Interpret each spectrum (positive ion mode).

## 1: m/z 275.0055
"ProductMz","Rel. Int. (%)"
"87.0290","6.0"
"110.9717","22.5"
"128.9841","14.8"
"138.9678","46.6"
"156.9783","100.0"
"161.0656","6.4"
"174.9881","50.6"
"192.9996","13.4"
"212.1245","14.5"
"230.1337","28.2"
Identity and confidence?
Likely metal adduct ion. Confidence 0.84. tR 0.4 min.

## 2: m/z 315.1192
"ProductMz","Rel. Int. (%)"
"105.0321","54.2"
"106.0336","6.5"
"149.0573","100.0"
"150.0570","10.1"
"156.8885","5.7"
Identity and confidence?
Tentative composition C18H19O5+. This scan alone may not settle the call. Some main peaks are unassigned, so the spectrum may be mixed. tR 1.9 min.

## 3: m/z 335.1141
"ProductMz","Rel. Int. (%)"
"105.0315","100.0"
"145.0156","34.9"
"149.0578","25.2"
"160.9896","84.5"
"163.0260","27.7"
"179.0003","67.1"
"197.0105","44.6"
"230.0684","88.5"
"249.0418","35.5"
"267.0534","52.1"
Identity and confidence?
Likely metal adduct ion. Confidence 0.66. tR 3.8 min.

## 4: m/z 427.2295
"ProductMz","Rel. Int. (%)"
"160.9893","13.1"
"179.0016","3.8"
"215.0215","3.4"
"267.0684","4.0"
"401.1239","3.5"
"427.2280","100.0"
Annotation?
Tentative composition C20H36NaO8+. This scan alone may not settle the call. tR 4.5 min.

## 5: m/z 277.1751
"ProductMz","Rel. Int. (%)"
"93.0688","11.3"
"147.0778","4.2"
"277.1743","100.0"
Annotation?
Tentative composition C15H26NaO3+. This scan alone may not settle the call. Confidence 0.70. tR 5.2 min.
Chance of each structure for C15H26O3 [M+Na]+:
- 7% 15-hydroxyculmorin, CC1(CO)CCCC2(C)C3C(O)CC2(C)C(O)C31
- 3% 5-hydroxyculmorin, CC1(C)C(O)CCC2(C)C3C(O)CC2(C)C(O)C31
- 90% not listed
Annotated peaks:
- 147.0778 = C8H12NaO+

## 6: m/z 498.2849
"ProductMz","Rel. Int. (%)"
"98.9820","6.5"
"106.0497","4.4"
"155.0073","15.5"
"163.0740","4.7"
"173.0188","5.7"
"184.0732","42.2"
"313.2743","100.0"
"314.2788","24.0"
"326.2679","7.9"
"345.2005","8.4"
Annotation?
A weak lead: LPS 16:0, C22H44NO9P, [M+H]+. Confidence 0.68. tR 6.0 min.
Annotated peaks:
- 106.0497 = C3H8NO3+
- 163.0740 = C10H11O2+
- 184.0732 = C5H15NO4P+
- 313.2743 = C19H37O3+
- 326.2679 = C19H36NO3+
- 345.2005 = C14H34O7P+

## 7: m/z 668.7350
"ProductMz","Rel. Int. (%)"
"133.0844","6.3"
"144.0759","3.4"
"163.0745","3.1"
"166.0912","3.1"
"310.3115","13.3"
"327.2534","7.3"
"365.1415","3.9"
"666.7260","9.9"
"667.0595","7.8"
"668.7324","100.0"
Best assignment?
No confident match or formula. tR 6.3 min.

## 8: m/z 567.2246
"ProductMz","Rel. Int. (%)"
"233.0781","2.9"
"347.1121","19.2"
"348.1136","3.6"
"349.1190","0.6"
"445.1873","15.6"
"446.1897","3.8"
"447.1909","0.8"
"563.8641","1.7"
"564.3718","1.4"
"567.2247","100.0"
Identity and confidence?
Tentative composition C29H36NaO10+. This scan alone may not settle the call. Confidence 0.52. tR 6.6 min.
Annotated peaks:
- 233.0781 = C11H14NaO4+
- 567.2247 = precursor

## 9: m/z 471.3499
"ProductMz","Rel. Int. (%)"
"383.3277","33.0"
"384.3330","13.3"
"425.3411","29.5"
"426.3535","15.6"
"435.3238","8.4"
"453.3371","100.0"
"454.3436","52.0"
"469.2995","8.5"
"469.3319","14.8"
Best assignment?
Likely formula C30H46O4 ([M+H]+, ion C30H47O4+). Confidence 0.84. tR 7.4 min.
Chance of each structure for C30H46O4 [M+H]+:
- 10% CC1(C)CCC2(C)CCC3(C)C(=CC4OC(=O)CC5(C)C(C(C)(C)C(=O)O)CCC3(C)C45)C2C1
- 4% enoxolone, CC1(C(=O)O)CCC2(C)CCC3(C)C(=CC(=O)C4C5(C)CCC(O)C(C)(C)C5CCC43C)C2C1
- 86% not listed
Annotated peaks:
- 383.3277 = C27H43O+ (loss of C3H4O3)
- 425.3411 = C29H45O2+ (loss of CH2O2)
- 435.3238 = C30H43O2+ (loss of 2 H2O)
- 453.3371 = C30H45O3+ (loss of H2O)

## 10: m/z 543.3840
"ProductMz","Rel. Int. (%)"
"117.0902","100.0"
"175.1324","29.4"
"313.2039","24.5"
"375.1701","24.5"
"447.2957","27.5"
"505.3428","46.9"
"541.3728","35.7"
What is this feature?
Candidate ion formulas, none certain: C29H55N2O5S+ (89% of fragment height). tR 7.4 min.

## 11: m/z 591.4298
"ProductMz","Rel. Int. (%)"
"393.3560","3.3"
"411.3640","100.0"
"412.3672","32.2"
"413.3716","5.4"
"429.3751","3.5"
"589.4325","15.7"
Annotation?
Likely formula C35H58O7 ([M+H]+, ion C35H59O7+). This scan alone may not settle the call. Confidence 0.79. tR 7.5 min.
Chance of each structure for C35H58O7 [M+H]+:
- 38% CCC(CCC(C)C1CCC2C3C(=O)C=C4CC(OC5OC(CO)C(O)C(O)C5O)CCC4(C)C3CCC12C)C(C)C
- 62% not listed
Annotated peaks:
- 411.3640 = C29H47O+

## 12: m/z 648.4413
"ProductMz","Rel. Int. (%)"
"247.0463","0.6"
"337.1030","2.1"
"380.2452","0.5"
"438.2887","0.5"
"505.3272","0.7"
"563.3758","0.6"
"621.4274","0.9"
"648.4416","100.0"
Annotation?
Neutral losses: HCN to 621.4274. Candidate ion formulas, none certain: C37H63NO6P+ (100% of fragment height). tR 10.9 min.

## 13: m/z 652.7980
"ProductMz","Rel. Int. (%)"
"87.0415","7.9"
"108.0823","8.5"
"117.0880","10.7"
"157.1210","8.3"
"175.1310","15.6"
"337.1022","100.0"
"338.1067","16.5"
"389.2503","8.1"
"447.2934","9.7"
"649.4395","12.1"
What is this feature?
Fragments with one fitting formula: 108.0823 C7H10N+. tR 11.1 min.

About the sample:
Organism: Homo sapiens
MS platform: maXis
Material: rectal swab
Clinical group: pregnant
Method: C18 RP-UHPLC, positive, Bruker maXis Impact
Treatment: before probiotic supplement
Study: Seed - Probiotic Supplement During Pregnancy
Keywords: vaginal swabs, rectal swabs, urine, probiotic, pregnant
